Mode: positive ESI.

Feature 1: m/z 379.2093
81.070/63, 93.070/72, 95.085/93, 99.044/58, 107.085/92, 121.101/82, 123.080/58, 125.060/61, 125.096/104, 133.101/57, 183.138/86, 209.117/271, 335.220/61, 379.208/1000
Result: Ion formula probably C19H32NaO6+. Another ion of the same compound would help confirm this. Retention 5.0 min.
Peak assignments: 81.070: C6H9+ | 93.070: C7H9+ | 95.085: C7H11+ | 99.044: C5H7O2+ | 107.085: C8H11+ | 121.101: C9H13+ | 123.080: C8H11O+ | 125.060: C7H9O2+ | 125.096: C8H13O+ | 133.101: C10H13+ | 183.138: C11H19O2+ | 209.117: C12H17O3+ | 335.220: C18H32NaO4+ loss of CO2 | 379.208: C19H32NaO6+ precursor

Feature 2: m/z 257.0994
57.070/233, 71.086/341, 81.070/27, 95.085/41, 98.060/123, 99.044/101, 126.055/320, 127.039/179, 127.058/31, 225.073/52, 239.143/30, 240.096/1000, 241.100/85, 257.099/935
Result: Ion C16H17OS+, likely [M+H]+ of C16H16OS; structure open. A better scan would help confirm this. Retention 5.7 min.
Peak assignments: 57.070: C4H9+ | 71.086: C5H11+ | 95.085: C7H11+ | 225.073: C15H13S+ loss of CH4O | 240.096: C16H16S+• | 257.099: C16H17OS+ precursor

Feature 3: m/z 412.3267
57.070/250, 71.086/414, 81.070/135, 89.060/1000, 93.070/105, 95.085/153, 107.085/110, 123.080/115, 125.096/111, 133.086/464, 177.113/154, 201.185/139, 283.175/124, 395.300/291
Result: Ion C20H46NO7+, likely [M+NH4]+ of C20H42O7; structure open. Likely class: Organooxygen compounds. A better scan would help confirm this. Retention 5.7 min.
Peak assignments: 57.070: C4H9+ | 71.086: C5H11+ | 81.070: C6H9+ | 89.060: C4H9O2+ | 93.070: C7H9+ | 95.085: C7H11+ | 107.085: C8H11+ | 123.080: C8H11O+ | 125.096: C8H13O+ | 133.086: C6H13O3+ | 177.113: C8H17O4+ | 201.185: C12H25O2+ | 283.175: C12H27O7+ | 395.300: C20H43O7+ loss of NH3
Possible structures for C20H42O7 [M+NH4]+ (probability): CCCCCCCCOCCOCCOCCOCCOCCOCCO, p=34% | other, p=66%

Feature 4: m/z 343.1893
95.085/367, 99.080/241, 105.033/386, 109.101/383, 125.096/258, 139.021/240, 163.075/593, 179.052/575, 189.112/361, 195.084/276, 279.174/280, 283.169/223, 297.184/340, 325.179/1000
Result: Mass differences fit H2O to 325.179, CH2O2 to 297.184, C2H4O2 to 283.169, CH2O2 + H2O to 279.174. By mass alone: 125.096 C8H13O+, 109.101 C8H13+, 99.080 C6H11O+, 95.085 C7H11+. No formula scored well. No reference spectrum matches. Retention 5.8 min.

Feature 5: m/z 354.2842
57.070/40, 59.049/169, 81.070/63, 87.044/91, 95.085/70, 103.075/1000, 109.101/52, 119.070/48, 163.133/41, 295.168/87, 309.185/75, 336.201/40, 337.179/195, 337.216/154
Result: Ion C17H40NO6+, likely [M+NH4]+ of C17H36O6; structure open. Likely class: Organooxygen compounds. A better scan would help confirm this. Retention 5.9 min.
Peak assignments: 57.070: C4H9+ | 59.049: C3H7O+ | 81.070: C6H9+ | 87.044: C4H7O2+ | 95.085: C7H11+ | 103.075: C5H11O2+ | 109.101: C8H13+ | 119.070: C5H11O3+ | 163.133: C8H19O3+
Possible structures for C17H36O6 [M+NH4]+ (probability): CCCCOCCOCCOCOCCOCCOCCCC, p=34% | other, p=66%

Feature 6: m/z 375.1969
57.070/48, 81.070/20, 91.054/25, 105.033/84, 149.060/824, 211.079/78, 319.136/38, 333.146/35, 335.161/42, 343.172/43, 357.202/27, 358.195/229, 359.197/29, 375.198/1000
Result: Ion formula probably C22H31O3S+. A better scan would help confirm this. Retention 6.0 min.
Peak assignments: 57.070: C4H9+ | 105.033: C7H5O+ | 149.060: C9H9O2+ | 211.079: C11H15O2S+ | 319.136: C18H23O3S+ loss of C4H8 | 343.172: C21H27O2S+ loss of CH4O | 358.195: C22H30O2S+• | 375.198: C22H31O3S+ precursor
Possible structures for C22H30O3S [M+H]+ (probability): Cc1cc(O)c(C(C)(C)C)cc1S(=O)c1cc(C(C)(C)C)c(O)cc1C, p=16% | Cc1cc(S(=O)c2cc(C)c(O)c(C(C)(C)C)c2)cc(C(C)(C)C)c1O, p=8% | other, p=76%

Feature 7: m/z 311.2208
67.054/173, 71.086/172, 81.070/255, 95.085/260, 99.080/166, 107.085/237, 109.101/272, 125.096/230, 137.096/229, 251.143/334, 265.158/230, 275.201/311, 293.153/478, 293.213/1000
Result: Ion formula C18H31O4+; adduct and structure open. Retention 6.0 min.
Peak assignments: 67.054: C5H7+ | 71.086: C5H11+ | 81.070: C6H9+ | 95.085: C7H11+ | 99.080: C6H11O+ | 107.085: C8H11+ | 109.101: C8H13+ | 125.096: C8H13O+ | 137.096: C9H13O+ | 275.201: C18H27O2+ loss of 2 H2O

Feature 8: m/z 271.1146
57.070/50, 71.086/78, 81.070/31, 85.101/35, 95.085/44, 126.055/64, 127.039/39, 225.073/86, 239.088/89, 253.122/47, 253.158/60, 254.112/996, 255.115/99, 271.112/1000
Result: By mass alone: 126.055 C6H8NO2+, 71.086 C5H11+, 57.070 C4H9+. Formula candidates: C17H19OS+ (score 0.45, explains 63%). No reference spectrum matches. Retention 6.0 min.

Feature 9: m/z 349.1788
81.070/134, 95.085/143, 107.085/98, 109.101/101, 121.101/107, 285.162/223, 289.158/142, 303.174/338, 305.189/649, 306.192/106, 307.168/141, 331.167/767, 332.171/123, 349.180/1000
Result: Ion formula C23H25O3+; adduct and structure open. Retention 6.3 min.
Peak assignments: 81.070: C6H9+ | 95.085: C7H11+ | 107.085: C8H11+ | 109.101: C8H13+ | 121.101: C9H13+ | 289.158: C21H21O+ loss of C2H4O2 | 303.174: C22H23O+ loss of CH2O2 | 305.189: C22H25O+ loss of CO2 | 307.168: C21H23O2+ loss of C2H2O | 349.180: C23H25O3+ precursor

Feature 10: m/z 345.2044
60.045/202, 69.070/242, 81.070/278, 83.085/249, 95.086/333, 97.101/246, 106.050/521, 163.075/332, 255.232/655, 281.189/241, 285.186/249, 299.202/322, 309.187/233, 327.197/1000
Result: Ion formula probably C21H29O4+. Retention 6.3 min.
Peak assignments: 69.070: C5H9+ | 81.070: C6H9+ | 83.085: C6H11+ | 95.086: C7H11+ | 97.101: C7H13+ | 163.075: C10H11O2+ | 281.189: C20H25O+ loss of CH2O2 + H2O

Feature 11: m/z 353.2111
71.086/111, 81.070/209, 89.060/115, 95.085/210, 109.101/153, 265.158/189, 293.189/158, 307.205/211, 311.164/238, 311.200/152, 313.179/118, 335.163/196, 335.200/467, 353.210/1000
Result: Mass differences fit H2O to 335.200, C3H6 to 311.164, CH2O2 to 307.205, C2H4O2 to 293.189. By mass alone: 109.101 C8H13+, 95.085 C7H11+, 89.060 C4H9O2+, 81.070 C6H9+, 71.086 C5H11+. No formula scored well. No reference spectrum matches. Retention 6.3 min.

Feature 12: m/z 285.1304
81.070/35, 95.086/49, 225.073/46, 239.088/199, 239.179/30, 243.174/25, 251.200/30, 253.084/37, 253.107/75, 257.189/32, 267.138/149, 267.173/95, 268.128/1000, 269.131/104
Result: Mass differences fit C2H6O to 239.088. Formula candidates: C18H21OS+ (score 0.21, explains 58%). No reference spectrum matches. Retention 6.4 min.

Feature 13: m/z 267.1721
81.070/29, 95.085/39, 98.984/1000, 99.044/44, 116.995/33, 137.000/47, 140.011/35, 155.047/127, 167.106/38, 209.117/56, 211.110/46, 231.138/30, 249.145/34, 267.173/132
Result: [M+H]+ of C12H27O4P; best candidate, uncertain: Tributyl phosphate, CCCCOP(=O)(OCCCC)OCCCC. Retention 6.4 min.
Peak assignments: 98.984: H4O4P+ | 155.047: C4H12O4P+ | 211.110: C8H20O4P+ loss of C4H8 | 267.173: C12H28O4P+ precursor
Possible structures for C12H27O4P [M+H]+ (probability): Tributyl phosphate, CCCCOP(=O)(OCCCC)OCCCC, p=69% | Triisobutyl phosphate, CC(C)COP(=O)(OCC(C)C)OCC(C)C, p=6% | other, p=25%

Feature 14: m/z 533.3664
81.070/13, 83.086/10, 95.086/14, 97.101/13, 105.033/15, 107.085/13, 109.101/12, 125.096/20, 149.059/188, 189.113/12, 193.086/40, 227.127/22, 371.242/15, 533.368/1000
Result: By mass alone: 125.096 C8H13O+, 109.101 C8H13+, 107.085 C8H11+, 97.101 C7H13+, 95.086 C7H11+, 83.086 C6H11+, 81.070 C6H9+. Formula candidates: C28H53O9+ (score 0.18, explains 89%). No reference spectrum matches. Retention 6.5 min.

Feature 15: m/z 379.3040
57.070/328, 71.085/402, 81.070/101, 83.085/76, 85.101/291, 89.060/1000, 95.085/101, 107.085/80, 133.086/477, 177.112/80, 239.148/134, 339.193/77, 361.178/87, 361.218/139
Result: Tentatively 2-[2-[2-[2-(2-decoxyethoxy)ethoxy]ethoxy]ethoxy]ethanol, CCCCCCCCCCOCCOCCOCCOCCOCCO or a related isomer (C20H42O6, [M+H]+). Likely class: Organooxygen compounds. Retention 6.5 min.
Peak assignments: 57.070: C4H9+ | 71.085: C5H11+ | 81.070: C6H9+ | 83.085: C6H11+ | 85.101: C6H13+ | 89.060: C4H9O2+ | 95.085: C7H11+ | 107.085: C8H11+ | 133.086: C6H13O3+ | 177.112: C8H17O4+ | 239.148: C10H23O6+
Possible structures for C20H42O6 [M+H]+ (probability): 2-[2-[2-[2-(2-decoxyethoxy)ethoxy]ethoxy]ethoxy]ethanol, CCCCCCCCCCOCCOCCOCCOCCOCCO, p=58% | CCCCCCC(C)CCOCCOCCOCCOCCOCCO, p=3% | other, p=39%

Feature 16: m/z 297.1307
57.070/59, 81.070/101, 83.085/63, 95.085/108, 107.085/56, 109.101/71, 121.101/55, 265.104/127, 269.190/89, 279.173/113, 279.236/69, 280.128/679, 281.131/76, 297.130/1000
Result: Ion formula probably C13H22NaO6+. This spectrum alone may not be enough to confirm it. Retention 6.6 min.
Peak assignments: 57.070: C4H9+ | 81.070: C6H9+ | 83.085: C6H11+ | 95.085: C7H11+ | 107.085: C8H11+ | 109.101: C8H13+ | 121.101: C9H13+ | 265.104: C12H18NaO5+ loss of CH4O | 297.130: C13H22NaO6+ precursor

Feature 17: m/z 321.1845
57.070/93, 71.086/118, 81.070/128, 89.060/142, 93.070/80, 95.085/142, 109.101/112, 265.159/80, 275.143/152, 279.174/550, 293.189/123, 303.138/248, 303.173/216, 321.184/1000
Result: Mass differences fit H2O to 303.173, CO to 293.189, C2H2O to 279.174, C2H6O to 275.143. By mass alone: 109.101 C8H13+, 95.085 C7H11+, 93.070 C7H9+, 89.060 C4H9O2+, 81.070 C6H9+, 71.086 C5H11+, 57.070 C4H9+. No formula scored well. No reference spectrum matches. Retention 6.6 min.

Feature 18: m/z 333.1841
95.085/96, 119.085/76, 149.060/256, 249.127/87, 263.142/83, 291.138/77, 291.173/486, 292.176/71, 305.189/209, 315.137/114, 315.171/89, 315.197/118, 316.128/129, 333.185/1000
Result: Ion formula probably C23H25O2+. Retention 6.7 min.
Peak assignments: 95.085: C7H11+ | 119.085: C9H11+ | 149.060: C9H9O2+ | 249.127: C18H17O+ loss of C5H8O | 263.142: C19H19O+ loss of C4H6O | 291.138: C20H19O2+ loss of C3H6 | 291.173: C21H23O+ loss of C2H2O | 305.189: C22H25O+ loss of CO | 333.185: C23H25O2+ precursor

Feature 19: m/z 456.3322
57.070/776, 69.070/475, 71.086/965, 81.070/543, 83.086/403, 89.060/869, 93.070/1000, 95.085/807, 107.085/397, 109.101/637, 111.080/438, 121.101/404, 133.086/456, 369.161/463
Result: By mass alone: 133.086 C6H13O3+, 121.101 C9H13+, 111.080 C7H11O+, 109.101 C8H13+, 107.085 C8H11+, 95.085 C7H11+, 93.070 C7H9+, 89.060 C4H9O2+, 83.086 C6H11+, 81.070 C6H9+, 71.086 C5H11+, 69.070 C5H9+, 57.070 C4H9+. Formula candidates: C25H46NO6+ (score 0.37, explains 87%). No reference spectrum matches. Retention 6.7 min.

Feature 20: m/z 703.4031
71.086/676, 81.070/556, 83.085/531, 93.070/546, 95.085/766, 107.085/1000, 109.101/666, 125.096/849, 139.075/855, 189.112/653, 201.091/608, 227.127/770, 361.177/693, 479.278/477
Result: By mass alone: 139.075 C8H11O2+, 125.096 C8H13O+, 109.101 C8H13+, 107.085 C8H11+, 95.085 C7H11+, 93.070 C7H9+, 83.085 C6H11+, 81.070 C6H9+, 71.086 C5H11+. No formula scored well. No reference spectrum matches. Retention 6.7 min.

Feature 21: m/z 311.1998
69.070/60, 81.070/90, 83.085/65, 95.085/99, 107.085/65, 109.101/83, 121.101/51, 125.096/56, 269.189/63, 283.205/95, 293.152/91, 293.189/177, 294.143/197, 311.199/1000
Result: Ion formula probably C21H27O2+. Retention 6.8 min.
Peak assignments: 69.070: C5H9+ | 81.070: C6H9+ | 83.085: C6H11+ | 95.085: C7H11+ | 107.085: C8H11+ | 109.101: C8H13+ | 121.101: C9H13+ | 125.096: C8H13O+ | 269.189: C19H25O+ loss of C2H2O | 283.205: C20H27O+ loss of CO | 293.189: C21H25O+ loss of H2O | 311.199: C21H27O2+ precursor

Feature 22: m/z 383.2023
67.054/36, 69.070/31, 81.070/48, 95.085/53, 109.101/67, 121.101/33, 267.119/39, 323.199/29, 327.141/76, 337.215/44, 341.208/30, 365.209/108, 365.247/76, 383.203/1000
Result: Mass differences fit C4H8 to 327.141. By mass alone: 121.101 C9H13+, 109.101 C8H13+, 95.085 C7H11+, 81.070 C6H9+, 69.070 C5H9+, 67.054 C5H7+. No formula scored well. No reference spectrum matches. Retention 7.0 min.

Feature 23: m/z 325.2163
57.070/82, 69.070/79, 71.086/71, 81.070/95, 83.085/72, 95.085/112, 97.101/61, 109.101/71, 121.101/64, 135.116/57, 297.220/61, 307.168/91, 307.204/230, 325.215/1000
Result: Ion formula probably C22H29O2+. Retention 7.0 min.
Peak assignments: 57.070: C4H9+ | 69.070: C5H9+ | 71.086: C5H11+ | 81.070: C6H9+ | 83.085: C6H11+ | 95.085: C7H11+ | 97.101: C7H13+ | 109.101: C8H13+ | 121.101: C9H13+ | 135.116: C10H15+ | 297.220: C21H29O+ loss of CO | 325.215: C22H29O2+ precursor

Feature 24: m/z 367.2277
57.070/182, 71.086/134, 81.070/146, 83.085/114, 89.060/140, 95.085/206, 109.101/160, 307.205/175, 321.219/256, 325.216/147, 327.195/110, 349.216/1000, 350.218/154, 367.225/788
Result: By mass alone: 109.101 C8H13+, 95.085 C7H11+, 89.060 C4H9O2+, 83.085 C6H11+, 81.070 C6H9+, 71.086 C5H11+, 57.070 C4H9+. No formula scored well. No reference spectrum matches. Retention 7.1 min.

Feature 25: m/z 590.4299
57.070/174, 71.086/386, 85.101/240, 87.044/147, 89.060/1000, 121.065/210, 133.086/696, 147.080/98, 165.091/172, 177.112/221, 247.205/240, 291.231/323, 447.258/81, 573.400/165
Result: By mass alone: 133.086 C6H13O3+, 121.065 C8H9O+, 89.060 C4H9O2+, 87.044 C4H7O2+, 85.101 C6H13+, 71.086 C5H11+, 57.070 C4H9+. No formula scored well. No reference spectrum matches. Retention 7.1 min.

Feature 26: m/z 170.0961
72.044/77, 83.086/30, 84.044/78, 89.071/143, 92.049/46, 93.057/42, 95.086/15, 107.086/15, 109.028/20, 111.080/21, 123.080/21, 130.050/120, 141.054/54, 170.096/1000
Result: Ion formula C12H12N+; adduct and structure open. Retention 7.4 min.

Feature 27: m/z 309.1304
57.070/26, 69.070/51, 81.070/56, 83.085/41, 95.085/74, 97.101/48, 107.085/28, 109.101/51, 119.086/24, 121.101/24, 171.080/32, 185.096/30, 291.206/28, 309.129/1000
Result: Ion formula probably C12H17N6O4+. This spectrum alone may not be enough to confirm it. Retention 7.4 min.
Peak assignments: 57.070: C4H9+ | 69.070: C5H9+ | 81.070: C6H9+ | 83.085: C6H11+ | 95.085: C7H11+ | 97.101: C7H13+ | 107.085: C8H11+ | 109.101: C8H13+ | 309.129: C12H17N6O4+ precursor
Possible structures for C12H16N6O4 [M+H]+ (probability): CNC(=O)C1OC(n2cnc3c(NC)ncnc32)C(O)C1O, p=17% | other, p=83%

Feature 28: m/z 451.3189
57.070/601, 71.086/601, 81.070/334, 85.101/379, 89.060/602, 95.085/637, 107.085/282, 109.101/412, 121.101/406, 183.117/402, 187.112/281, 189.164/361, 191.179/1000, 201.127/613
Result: By mass alone: 121.101 C9H13+, 109.101 C8H13+, 107.085 C8H11+, 95.085 C7H11+, 89.060 C4H9O2+, 85.101 C6H13+, 81.070 C6H9+, 71.086 C5H11+, 57.070 C4H9+. No formula scored well. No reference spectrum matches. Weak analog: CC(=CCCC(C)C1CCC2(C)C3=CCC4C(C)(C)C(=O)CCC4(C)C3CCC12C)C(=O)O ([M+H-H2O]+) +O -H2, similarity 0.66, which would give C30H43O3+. Retention 7.5 min.

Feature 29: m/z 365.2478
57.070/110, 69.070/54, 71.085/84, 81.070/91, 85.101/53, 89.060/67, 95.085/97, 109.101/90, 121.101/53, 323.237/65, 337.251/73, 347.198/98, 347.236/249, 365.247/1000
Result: Ion formula probably C25H33O2+. Retention 7.7 min.
Peak assignments: 57.070: C4H9+ | 69.070: C5H9+ | 71.085: C5H11+ | 81.070: C6H9+ | 85.101: C6H13+ | 95.085: C7H11+ | 109.101: C8H13+ | 121.101: C9H13+ | 323.237: C23H31O+ loss of C2H2O | 337.251: C24H33O+ loss of CO | 347.236: C25H31O+ loss of H2O | 365.247: C25H33O2+ precursor

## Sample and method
Source given for the study: built environment
Instrument: Q Exactive
Preparation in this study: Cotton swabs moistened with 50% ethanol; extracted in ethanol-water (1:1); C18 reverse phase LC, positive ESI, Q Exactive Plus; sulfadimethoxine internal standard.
Extract: 50% ethanol
Material: cloth surface swab
Surface location: elevatorFloor
Method: C18 positive ESI Q Exactive Plus
Setting: teaching building
Project: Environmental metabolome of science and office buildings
